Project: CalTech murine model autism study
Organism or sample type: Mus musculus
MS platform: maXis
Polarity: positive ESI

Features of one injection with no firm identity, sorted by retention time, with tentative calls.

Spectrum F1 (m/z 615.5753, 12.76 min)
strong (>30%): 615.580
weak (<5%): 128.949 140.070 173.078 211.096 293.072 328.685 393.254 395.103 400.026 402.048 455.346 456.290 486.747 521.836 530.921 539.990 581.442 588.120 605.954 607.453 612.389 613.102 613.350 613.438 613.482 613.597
Ion formula probably C38H76N2NaO2+. This ion alone may not settle the call.

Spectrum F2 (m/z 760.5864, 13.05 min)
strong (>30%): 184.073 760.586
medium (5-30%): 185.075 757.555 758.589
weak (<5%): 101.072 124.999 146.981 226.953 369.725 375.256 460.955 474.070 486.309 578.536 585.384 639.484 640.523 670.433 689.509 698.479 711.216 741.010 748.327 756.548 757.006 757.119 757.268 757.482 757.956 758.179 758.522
Lipid PC 34:1 (C42H82NO8P, [M+H]+); chains and positions are not fixed. A better scan would help confirm this.
Peak formulas, by exact mass: 760.586: C42H83NO8P+ (precursor) | 184.073: C5H15NO4P+

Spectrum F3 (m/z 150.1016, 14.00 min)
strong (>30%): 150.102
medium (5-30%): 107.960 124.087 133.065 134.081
Ion formula probably C8H12N3+.
